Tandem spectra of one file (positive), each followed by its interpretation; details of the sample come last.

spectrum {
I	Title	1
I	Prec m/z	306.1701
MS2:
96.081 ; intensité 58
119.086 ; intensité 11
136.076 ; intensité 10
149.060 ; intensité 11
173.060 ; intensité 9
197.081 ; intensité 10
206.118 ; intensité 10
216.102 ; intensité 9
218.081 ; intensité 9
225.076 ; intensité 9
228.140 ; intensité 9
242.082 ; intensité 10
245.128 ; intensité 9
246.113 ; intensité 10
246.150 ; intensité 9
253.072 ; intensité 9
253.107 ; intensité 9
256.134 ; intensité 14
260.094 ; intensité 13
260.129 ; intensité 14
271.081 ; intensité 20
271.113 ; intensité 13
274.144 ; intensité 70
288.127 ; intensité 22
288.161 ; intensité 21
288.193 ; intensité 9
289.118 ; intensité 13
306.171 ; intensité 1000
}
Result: Ion C17H24NO4+, likely [M+H]+ of C17H23NO4; structure open. Estimated probability 0.79. It comes off at 2.3 min.
Annotated peaks: 306.171 C17H24NO4+ precursor | 274.144 C16H20NO3+ loss of CH4O | 260.129 C15H18NO3+ loss of C2H6O | 256.134 C16H18NO2+ loss of CH6O2 | 246.113 C14H16NO3+ loss of C3H8O | 218.081 C12H12NO3+ loss of C5H12O | 216.102 C13H14NO2+ loss of C4H10O2 | 206.118 C12H16NO2+ loss of C5H8O2 | 197.081 C10H13O4+ loss of C7H11N | 173.060 C11H9O2+ loss of C6H15NO2 | 149.060 C9H9O2+ loss of C8H15NO2 | 136.076 C8H10NO+ loss of C9H14O3 | 119.086 C9H11+ loss of C8H13NO4 | 96.081 C6H10N+

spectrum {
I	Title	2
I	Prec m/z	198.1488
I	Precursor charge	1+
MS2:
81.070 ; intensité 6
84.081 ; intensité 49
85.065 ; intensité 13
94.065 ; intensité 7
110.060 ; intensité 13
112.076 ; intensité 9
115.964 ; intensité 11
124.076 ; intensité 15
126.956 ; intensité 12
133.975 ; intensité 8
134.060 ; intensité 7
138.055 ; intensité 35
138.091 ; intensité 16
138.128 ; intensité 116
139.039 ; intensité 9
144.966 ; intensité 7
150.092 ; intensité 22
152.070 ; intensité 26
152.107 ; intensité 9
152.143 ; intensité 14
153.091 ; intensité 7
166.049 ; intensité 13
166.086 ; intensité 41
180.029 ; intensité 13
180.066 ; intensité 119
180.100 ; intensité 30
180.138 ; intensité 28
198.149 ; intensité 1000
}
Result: The ion is C11H20NO2+. It comes off at 2.4 min.

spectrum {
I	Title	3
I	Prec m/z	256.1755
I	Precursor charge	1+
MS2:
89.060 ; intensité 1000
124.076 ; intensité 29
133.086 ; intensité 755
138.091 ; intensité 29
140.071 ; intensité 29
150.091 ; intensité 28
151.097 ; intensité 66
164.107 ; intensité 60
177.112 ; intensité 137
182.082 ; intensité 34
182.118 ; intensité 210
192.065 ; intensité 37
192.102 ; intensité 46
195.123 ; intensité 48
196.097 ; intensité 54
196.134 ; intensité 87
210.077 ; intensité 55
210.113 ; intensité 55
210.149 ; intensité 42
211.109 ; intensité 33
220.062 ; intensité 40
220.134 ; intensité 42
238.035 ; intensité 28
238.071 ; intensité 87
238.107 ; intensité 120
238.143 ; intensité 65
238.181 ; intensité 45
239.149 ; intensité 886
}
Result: [M+NH4]+ of C10H22O6, probably pentaethylene glycol, OCCOCCOCCOCCOCCO. Class: Organooxygen compounds. Estimated probability 0.88. It comes off at 2.5 min.
Annotated peaks: 239.149 C10H23O6+ loss of NH3 | 195.123 C8H19O5+ (*OCCOCCOCCOCCO) | 177.112 C8H17O4+ (*CCOCCOCCOCCO) | 151.097 C6H15O4+ (*OCCOCCOCCO) | 133.086 C6H13O3+ (*CCOCCOCCO) | 89.060 C4H9O2+ (*CCOCCO)
Structure candidates for C10H22O6 [M+NH4]+, most likely first: pentaethylene glycol, OCCOCCOCCOCCOCCO: 0.88 | not listed: 0.12

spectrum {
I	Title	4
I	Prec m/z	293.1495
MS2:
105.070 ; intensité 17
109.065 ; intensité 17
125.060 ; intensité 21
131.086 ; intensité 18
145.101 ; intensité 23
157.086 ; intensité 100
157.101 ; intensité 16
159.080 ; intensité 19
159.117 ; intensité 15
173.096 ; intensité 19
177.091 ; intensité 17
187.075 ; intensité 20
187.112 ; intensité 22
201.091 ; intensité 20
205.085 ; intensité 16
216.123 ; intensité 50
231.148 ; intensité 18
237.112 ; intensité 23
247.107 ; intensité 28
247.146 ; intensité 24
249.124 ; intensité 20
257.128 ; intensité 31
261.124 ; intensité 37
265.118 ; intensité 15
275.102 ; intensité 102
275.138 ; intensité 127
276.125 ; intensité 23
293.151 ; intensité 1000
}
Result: Ion C15H21N2O4+, likely [M+H]+ of C15H20N2O4; structure open. Estimated probability 0.81. It comes off at 2.6 min.
Annotated peaks: 293.151 C15H21N2O4+ precursor | 275.138 C15H19N2O3+ loss of H2O | 265.118 C13H17N2O4+ loss of C2H4 | 261.124 C14H17N2O3+ loss of CH4O | 257.128 C15H17N2O2+ loss of 2 H2O | 249.124 C13H17N2O3+ loss of C2H4O | 237.112 C13H17O4+ loss of C2H4N2 | 216.123 C10H18NO4+ loss of C5H3N | 201.091 C13H13O2+ loss of C2H8N2O2 | 187.112 C13H15O+ loss of C2H6N2O3 | 187.075 C12H11O2+ loss of C3H10N2O2 | 177.091 C11H13O2+ loss of C4H8N2O2 | 173.096 C12H13O+ loss of C3H8N2O3 | 159.117 C12H15+ loss of C3H6N2O4 | 159.080 C11H11O+ loss of C4H10N2O3 | 157.101 C12H13+ loss of C3H8N2O4 | 157.086 C8H13O3+ loss of C7H8N2O | 145.101 C11H13+ loss of C4H8N2O4 | 131.086 C10H11+ loss of C5H10N2O4 | 125.060 C7H9O2+ loss of C8H12N2O2 | 109.065 C7H9O+ loss of C8H12N2O3 | 105.070 C8H9+ loss of C7H12N2O4

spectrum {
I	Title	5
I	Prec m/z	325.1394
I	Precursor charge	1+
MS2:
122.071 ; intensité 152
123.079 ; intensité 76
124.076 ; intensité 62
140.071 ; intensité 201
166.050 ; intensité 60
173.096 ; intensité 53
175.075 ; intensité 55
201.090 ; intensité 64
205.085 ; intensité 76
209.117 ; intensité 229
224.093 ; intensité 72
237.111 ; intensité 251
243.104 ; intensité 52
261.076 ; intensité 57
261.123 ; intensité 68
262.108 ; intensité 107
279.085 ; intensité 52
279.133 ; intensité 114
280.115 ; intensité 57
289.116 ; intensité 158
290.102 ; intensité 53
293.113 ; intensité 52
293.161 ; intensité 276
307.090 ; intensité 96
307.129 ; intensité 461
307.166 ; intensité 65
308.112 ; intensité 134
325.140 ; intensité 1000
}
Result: Ion C15H21N2O6+, likely [M+H]+ of C15H20N2O6; structure open. Estimated probability 0.79. It comes off at 2.6 min.
Annotated peaks: 325.140 C15H21N2O6+ precursor | 307.129 C15H19N2O5+ loss of H2O | 293.113 C14H17N2O5+ loss of CH4O | 290.102 C15H16NO5+ loss of H2O + NH3 | 262.108 C14H16NO4+ loss of CH5NO2 | 261.123 C14H17N2O3+ loss of CH2O2 + H2O | 261.076 C14H13O5+ loss of CH8N2O | 224.093 C11H14NO4+ loss of C4H7NO2 | 209.117 C12H17O3+ loss of C3H4N2O3 | 201.090 C13H13O2+ loss of C2H8N2O4 | 175.075 C11H11O2+ loss of C4H10N2O4 | 173.096 C12H13O+ loss of C3H8N2O5 | 166.050 C8H8NO3+ loss of C7H13NO3 | 140.071 C7H10NO2+ loss of C8H11NO4 | 124.076 C7H10NO+

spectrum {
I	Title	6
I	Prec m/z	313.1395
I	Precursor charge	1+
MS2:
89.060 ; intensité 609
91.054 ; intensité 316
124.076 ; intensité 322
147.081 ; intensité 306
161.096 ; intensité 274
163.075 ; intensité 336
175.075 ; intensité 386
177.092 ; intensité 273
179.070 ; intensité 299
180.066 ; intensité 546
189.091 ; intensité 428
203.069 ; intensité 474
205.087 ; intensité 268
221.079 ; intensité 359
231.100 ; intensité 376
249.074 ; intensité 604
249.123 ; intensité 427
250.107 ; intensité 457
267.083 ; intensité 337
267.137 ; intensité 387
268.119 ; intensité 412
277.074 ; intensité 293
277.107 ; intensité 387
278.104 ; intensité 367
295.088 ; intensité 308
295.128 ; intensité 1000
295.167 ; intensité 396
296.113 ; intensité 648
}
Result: The ion is C14H21N2O6+. Estimated probability 0.96. It comes off at 2.7 min.
Annotated peaks: 296.113 C14H18NO6+ loss of NH3 | 268.119 C13H18NO5+ loss of CH3NO | 250.107 C13H16NO4+ loss of CH5NO2 | 249.123 C13H17N2O3+ loss of CH2O2 + H2O | 205.087 C12H13O3+ loss of C2H8N2O3 | 189.091 C12H13O2+ loss of C2H8N2O4 | 180.066 C9H10NO3+ loss of C5H11NO3 | 179.070 C10H11O3+ loss of C4H10N2O3 | 177.092 C11H13O2+ loss of C3H8N2O4 | 175.075 C11H11O2+ loss of C3H10N2O4 | 163.075 C10H11O2+ loss of C4H10N2O4 | 161.096 C11H13O+ loss of C3H8N2O5 | 147.081 C10H11O+ loss of C4H10N2O5 | 124.076 C7H10NO+ loss of C7H11NO5 | 91.054 C7H7+ | 89.060 C4H9O2+

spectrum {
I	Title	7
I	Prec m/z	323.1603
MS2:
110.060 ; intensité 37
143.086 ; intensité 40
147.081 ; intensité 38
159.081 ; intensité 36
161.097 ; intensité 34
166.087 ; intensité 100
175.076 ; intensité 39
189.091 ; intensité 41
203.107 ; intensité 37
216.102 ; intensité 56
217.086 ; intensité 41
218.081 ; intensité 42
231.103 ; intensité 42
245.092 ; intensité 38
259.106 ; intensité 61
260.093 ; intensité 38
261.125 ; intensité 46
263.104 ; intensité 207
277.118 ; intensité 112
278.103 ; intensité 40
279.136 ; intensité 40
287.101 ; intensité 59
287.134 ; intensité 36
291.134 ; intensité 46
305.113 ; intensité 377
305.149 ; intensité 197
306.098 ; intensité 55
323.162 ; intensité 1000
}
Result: Best ion formula, uncertain: C16H23N2O5+. The call may need more than this one scan. Estimated probability 0.73. It comes off at 2.7 min.
Annotated peaks: 323.162 C16H23N2O5+ precursor | 305.149 C16H21N2O4+ loss of H2O | 291.134 C15H19N2O4+ loss of CH4O | 278.103 C14H16NO5+ loss of C2H7N | 277.118 C14H17N2O4+ loss of C2H6O | 263.104 C13H15N2O4+ loss of C3H8O | 261.125 C14H17N2O3+ loss of C2H6O2 | 260.093 C14H14NO4+ loss of C2H9NO | 245.092 C13H13N2O3+ loss of C3H10O2 | 218.081 C12H12NO3+ loss of C4H11NO2 | 217.086 C13H13O3+ loss of C3H10N2O2 | 216.102 C13H14NO2+ loss of C3H9NO3 | 203.107 C13H15O2+ loss of C3H8N2O3 | 189.091 C12H13O2+ loss of C4H10N2O3 | 175.076 C11H11O2+ loss of C5H12N2O3 | 166.087 C9H12NO2+ loss of C7H11NO3 | 161.097 C11H13O+ loss of C5H10N2O4 | 159.081 C11H11O+ loss of C5H12N2O4 | 147.081 C10H11O+ loss of C6H12N2O4 | 143.086 C11H11+ loss of C5H12N2O5 | 110.060 C6H8NO+

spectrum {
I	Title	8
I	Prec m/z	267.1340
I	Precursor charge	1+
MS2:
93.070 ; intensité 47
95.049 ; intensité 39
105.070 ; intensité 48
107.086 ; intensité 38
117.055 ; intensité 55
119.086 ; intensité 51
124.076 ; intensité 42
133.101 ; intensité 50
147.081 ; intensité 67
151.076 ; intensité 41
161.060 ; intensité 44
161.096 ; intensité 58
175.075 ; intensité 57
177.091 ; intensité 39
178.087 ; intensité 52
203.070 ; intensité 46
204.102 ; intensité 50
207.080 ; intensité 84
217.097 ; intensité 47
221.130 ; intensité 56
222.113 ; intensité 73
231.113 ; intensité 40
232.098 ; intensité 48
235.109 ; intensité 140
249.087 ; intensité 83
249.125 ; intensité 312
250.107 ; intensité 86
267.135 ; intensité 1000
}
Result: The ion is C13H19N2O4+. Estimated probability 0.91. It comes off at 2.7 min.
Annotated peaks: 267.135 C13H19N2O4+ precursor | 250.107 C13H16NO4+ loss of NH3 | 235.109 C12H15N2O3+ loss of CH4O | 232.098 C13H14NO3+ loss of H2O + NH3 | 231.113 C13H15N2O2+ loss of 2 H2O | 222.113 C12H16NO3+ loss of CH3NO | 221.130 C12H17N2O2+ loss of CH2O2 | 217.097 C12H13N2O2+ loss of CH6O2 | 204.102 C12H14NO2+ loss of CH5NO2 | 203.070 C12H11O3+ loss of CH8N2O | 178.087 C10H12NO2+ loss of C3H7NO2 | 177.091 C11H13O2+ loss of C2H6N2O2 | 175.075 C11H11O2+ loss of C2H8N2O2 | 161.096 C11H13O+ loss of C2H6N2O3 | 161.060 C10H9O2+ loss of C3H10N2O2 | 151.076 C9H11O2+ loss of C4H8N2O2 | 147.081 C10H11O+ loss of C3H8N2O3 | 133.101 C10H13+ loss of C3H6N2O4 | 124.076 C7H10NO+ loss of C6H9NO3 | 119.086 C9H11+ loss of C4H8N2O4 | 117.055 C5H9O3+ loss of C8H10N2O | 107.086 C8H11+ loss of C5H8N2O4 | 105.070 C8H9+ loss of C5H10N2O4 | 95.049 C6H7O+ loss of C7H12N2O3 | 93.070 C7H9+ loss of C6H10N2O4

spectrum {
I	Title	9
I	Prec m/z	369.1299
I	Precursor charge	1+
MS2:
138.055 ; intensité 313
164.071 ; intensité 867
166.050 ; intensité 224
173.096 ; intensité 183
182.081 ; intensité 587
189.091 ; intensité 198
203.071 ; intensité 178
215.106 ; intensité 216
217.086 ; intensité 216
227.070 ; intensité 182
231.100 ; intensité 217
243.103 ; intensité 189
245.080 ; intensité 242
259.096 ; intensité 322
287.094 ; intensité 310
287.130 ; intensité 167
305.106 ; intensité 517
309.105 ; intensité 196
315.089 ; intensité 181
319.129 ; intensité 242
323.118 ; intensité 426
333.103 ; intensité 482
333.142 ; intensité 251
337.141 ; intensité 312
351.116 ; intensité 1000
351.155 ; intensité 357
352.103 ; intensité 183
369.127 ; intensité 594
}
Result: Neutral losses: NH3 to 352.103, C8H13NO5 to 166.050. Low-mass fragments fit 166.050 C8H8NO3+, 138.055 C7H8NO2+. It comes off at 2.7 min.

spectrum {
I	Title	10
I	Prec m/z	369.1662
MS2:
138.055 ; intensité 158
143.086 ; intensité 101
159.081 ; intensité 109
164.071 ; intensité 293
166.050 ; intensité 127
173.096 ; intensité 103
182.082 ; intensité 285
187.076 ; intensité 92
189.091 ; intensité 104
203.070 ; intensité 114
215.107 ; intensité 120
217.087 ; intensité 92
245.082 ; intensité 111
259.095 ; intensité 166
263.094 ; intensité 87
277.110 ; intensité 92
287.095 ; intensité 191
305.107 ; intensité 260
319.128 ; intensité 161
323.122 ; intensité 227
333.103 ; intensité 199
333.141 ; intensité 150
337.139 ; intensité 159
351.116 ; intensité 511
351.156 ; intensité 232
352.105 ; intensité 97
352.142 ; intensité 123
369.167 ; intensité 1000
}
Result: Best ion formula, uncertain: C17H25N2O7+. Another ion of the same compound would help confirm this. Estimated probability 0.67. It comes off at 2.7 min.
Annotated peaks: 369.167 C17H25N2O7+ precursor | 351.156 C17H23N2O6+ loss of H2O | 337.139 C16H21N2O6+ loss of CH4O | 319.128 C16H19N2O5+ loss of CH6O2 | 245.082 C14H13O4+ loss of C3H12N2O3 | 217.087 C13H13O3+ loss of C4H12N2O4 | 215.107 C14H15O2+ loss of C3H10N2O5 | 203.070 C12H11O3+ loss of C5H14N2O4 | 189.091 C12H13O2+ loss of C5H12N2O5 | 187.076 C12H11O2+ loss of C5H14N2O5 | 182.082 C9H12NO3+ loss of C8H13NO4 | 173.096 C12H13O+ loss of C5H12N2O6 | 166.050 C8H8NO3+ | 164.071 C9H10NO2+ | 159.081 C11H11O+ | 143.086 C11H11+ | 138.055 C7H8NO2+

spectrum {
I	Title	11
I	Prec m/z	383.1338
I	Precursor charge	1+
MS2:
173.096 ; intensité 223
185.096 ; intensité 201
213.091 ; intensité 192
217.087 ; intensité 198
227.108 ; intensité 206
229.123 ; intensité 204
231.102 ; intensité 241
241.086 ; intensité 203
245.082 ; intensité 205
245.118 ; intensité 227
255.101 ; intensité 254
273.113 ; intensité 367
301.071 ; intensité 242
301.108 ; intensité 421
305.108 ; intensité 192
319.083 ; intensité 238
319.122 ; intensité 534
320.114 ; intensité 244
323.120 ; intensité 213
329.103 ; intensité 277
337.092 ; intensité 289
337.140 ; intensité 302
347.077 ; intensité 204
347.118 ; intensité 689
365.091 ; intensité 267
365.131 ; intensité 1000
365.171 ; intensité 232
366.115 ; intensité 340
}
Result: Neutral losses: C2H6O to 337.092, 3 H2O to 329.103. It comes off at 2.8 min.

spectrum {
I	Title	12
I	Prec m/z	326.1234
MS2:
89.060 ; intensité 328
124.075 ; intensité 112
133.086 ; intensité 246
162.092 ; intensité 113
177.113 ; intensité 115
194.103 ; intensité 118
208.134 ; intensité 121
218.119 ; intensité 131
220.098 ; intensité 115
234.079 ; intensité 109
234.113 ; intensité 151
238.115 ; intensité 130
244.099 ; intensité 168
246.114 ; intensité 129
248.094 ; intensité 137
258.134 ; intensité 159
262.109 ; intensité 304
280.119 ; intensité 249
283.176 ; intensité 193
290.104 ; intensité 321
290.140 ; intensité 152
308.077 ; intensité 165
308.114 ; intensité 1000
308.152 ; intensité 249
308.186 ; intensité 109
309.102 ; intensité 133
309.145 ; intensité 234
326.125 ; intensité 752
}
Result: Ion C15H20NO7+, likely [M+H]+ of C15H19NO7; structure open. It comes off at 2.9 min.

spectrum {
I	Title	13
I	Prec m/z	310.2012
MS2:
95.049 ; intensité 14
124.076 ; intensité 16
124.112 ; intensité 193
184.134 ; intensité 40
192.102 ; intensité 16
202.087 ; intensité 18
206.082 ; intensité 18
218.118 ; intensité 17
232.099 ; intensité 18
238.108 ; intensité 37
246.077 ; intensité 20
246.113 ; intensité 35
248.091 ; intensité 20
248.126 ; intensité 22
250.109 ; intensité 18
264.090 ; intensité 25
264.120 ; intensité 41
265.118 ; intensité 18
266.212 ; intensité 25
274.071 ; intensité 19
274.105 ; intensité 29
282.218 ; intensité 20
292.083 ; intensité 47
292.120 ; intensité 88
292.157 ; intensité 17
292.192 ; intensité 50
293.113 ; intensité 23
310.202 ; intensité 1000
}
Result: Neutral losses: H2O to 292.192, CO2 to 266.212. Low-mass fragments fit 124.112 C8H14N+, 124.076 C7H10NO+, 95.049 C6H7O+. It comes off at 3.0 min.

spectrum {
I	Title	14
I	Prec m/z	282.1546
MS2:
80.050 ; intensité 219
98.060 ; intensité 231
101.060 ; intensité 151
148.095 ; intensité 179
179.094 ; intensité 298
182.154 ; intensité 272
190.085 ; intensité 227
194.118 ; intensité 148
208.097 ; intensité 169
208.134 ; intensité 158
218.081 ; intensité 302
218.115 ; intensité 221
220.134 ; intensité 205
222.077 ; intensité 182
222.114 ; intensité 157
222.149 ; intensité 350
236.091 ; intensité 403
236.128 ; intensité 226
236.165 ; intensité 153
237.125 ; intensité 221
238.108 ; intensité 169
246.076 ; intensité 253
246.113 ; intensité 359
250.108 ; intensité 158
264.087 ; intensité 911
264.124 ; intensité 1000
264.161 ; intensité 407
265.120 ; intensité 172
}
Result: Best ion formula, uncertain: C11H24NO7+. This scan alone may not settle the call. It comes off at 3.0 min.

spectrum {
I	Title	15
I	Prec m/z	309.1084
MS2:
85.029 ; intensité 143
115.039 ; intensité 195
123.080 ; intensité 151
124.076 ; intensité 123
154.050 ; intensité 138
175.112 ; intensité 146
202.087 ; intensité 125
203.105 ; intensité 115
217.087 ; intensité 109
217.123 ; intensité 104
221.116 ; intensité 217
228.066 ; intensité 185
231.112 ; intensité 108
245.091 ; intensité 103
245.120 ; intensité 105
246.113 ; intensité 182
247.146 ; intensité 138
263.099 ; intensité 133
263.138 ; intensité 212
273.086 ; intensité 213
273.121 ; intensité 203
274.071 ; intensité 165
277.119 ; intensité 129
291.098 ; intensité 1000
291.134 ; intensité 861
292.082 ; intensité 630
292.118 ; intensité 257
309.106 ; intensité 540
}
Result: Best ion formula, uncertain: C14H17N2O6+. Estimated probability 0.89. It comes off at 3.1 min.
Annotated peaks: 309.106 C14H17N2O6+ precursor | 292.082 C14H14NO6+ loss of NH3 | 291.098 C14H15N2O5+ loss of H2O | 274.071 C14H12NO5+ loss of H2O + NH3 | 273.086 C14H13N2O4+ loss of 2 H2O | 245.091 C13H13N2O3+ loss of CH2O2 + H2O | 231.112 C13H15N2O2+ loss of CH2O4 | 228.066 C13H10NO3+ loss of CH7NO3 | 217.087 C13H13O3+ loss of CH4N2O3 | 202.087 C12H12NO2+ loss of C2H5NO4 | 175.112 C12H15O+ loss of C2H2N2O5 | 154.050 C7H8NO3+ loss of C7H9NO3 | 124.076 C7H10NO+ loss of C7H7NO5 | 123.080 C8H11O+ loss of C6H6N2O5 | 115.039 C5H7O3+ loss of C9H10N2O3 | 85.029 C4H5O2+

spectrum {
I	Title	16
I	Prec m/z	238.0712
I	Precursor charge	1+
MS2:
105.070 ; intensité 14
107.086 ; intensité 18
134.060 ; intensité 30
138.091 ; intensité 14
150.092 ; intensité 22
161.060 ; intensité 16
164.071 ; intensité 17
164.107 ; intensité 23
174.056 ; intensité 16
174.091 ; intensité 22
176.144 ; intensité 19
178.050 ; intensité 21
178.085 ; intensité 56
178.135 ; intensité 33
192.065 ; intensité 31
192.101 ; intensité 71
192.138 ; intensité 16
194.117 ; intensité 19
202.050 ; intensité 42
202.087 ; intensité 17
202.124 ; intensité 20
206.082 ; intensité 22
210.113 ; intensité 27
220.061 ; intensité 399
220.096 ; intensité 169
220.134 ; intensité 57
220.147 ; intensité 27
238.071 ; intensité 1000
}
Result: Best ion formula, uncertain: C11H12NO5+. Estimated probability 0.72. It comes off at 3.2 min.
Annotated peaks: 238.071 C11H12NO5+ precursor | 220.061 C11H10NO4+ loss of H2O | 202.050 C11H8NO3+ loss of 2 H2O | 178.050 C9H8NO3+ loss of C2H4O2 | 164.071 C9H10NO2+ loss of C2H2O3 | 150.092 C9H12NO+ loss of C2O4 | 134.060 C8H8NO+ loss of C3H4O4 | 107.086 C8H11+ loss of C3HNO5

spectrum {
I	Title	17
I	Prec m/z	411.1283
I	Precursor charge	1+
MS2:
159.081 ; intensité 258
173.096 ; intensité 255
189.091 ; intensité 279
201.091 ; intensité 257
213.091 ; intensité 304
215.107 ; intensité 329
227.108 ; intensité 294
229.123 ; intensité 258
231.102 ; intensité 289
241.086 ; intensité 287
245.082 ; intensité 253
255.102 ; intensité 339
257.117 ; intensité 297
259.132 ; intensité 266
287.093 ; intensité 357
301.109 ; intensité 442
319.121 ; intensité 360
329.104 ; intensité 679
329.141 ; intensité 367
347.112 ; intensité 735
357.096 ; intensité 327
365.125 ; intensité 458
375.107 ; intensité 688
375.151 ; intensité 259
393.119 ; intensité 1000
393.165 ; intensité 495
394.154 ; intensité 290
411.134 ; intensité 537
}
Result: Ion C19H23O10+, likely [M+H]+ of C19H22O10; structure open. Estimated probability 0.84. It comes off at 3.2 min.
Annotated peaks: 411.134 C19H23O10+ precursor | 393.119 C19H21O9+ loss of H2O | 375.107 C19H19O8+ loss of 2 H2O | 347.112 C18H19O7+ loss of CH2O2 + H2O | 259.132 C16H19O3+ loss of C3H4O7 | 257.117 C16H17O3+ loss of C3H6O7 | 255.102 C16H15O3+ loss of C3H8O7 | 245.082 C14H13O4+ loss of C5H10O6 | 241.086 C15H13O3+ loss of C4H10O7 | 231.102 C14H15O3+ loss of C5H8O7 | 229.123 C15H17O2+ loss of C4H6O8 | 227.108 C15H15O2+ loss of C4H8O8 | 215.107 C14H15O2+ loss of C5H8O8 | 213.091 C14H13O2+ loss of C5H10O8 | 201.091 C13H13O2+ | 189.091 C12H13O2+ | 173.096 C12H13O+ | 159.081 C11H11O+

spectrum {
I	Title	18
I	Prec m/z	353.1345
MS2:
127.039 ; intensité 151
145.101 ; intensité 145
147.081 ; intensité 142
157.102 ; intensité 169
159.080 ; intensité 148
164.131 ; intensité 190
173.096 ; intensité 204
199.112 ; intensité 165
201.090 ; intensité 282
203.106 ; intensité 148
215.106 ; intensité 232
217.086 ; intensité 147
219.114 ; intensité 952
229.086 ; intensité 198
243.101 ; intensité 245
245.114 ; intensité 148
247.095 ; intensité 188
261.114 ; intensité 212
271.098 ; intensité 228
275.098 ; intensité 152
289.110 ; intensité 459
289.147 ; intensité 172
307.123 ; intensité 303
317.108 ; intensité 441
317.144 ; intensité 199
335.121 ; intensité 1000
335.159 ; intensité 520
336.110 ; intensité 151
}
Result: Best ion formula, uncertain: C16H21N2O7+. The call may need more than this one scan. It comes off at 3.2 min.

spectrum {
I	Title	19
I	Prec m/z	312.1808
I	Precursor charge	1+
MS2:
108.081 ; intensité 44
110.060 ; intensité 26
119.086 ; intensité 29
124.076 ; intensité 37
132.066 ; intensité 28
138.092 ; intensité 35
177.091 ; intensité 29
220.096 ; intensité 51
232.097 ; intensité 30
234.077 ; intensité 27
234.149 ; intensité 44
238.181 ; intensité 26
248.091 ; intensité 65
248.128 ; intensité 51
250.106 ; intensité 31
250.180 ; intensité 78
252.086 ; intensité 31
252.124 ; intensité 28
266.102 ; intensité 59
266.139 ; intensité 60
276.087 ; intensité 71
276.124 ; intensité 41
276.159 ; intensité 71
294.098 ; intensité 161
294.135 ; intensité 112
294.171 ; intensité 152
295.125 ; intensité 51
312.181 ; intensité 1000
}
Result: Best ion formula, uncertain: C16H26NO5+. Estimated probability 0.86. It comes off at 3.3 min.
Annotated peaks: 312.181 C16H26NO5+ precursor | 294.171 C16H24NO4+ loss of H2O | 276.159 C16H22NO3+ loss of 2 H2O | 266.139 C14H20NO4+ loss of C2H6O | 252.124 C13H18NO4+ loss of C3H8O | 250.180 C15H24NO2+ loss of CH2O3 | 248.128 C14H18NO3+ loss of C2H8O2 | 238.181 C14H24NO2+ loss of C2H2O3 | 234.149 C14H20NO2+ loss of C2H6O3 | 232.097 C13H14NO3+ loss of C3H12O2 | 177.091 C11H13O2+ loss of C5H13NO3 | 138.092 C8H12NO+ loss of C8H14O4 | 132.066 C5H10NO3+ loss of C11H16O2 | 124.076 C7H10NO+ loss of C9H16O4 | 119.086 C9H11+ loss of C7H15NO5 | 110.060 C6H8NO+ | 108.081 C7H10N+

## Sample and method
Source given for the study: environmental samples
MS platform: Q Exactive
Preparation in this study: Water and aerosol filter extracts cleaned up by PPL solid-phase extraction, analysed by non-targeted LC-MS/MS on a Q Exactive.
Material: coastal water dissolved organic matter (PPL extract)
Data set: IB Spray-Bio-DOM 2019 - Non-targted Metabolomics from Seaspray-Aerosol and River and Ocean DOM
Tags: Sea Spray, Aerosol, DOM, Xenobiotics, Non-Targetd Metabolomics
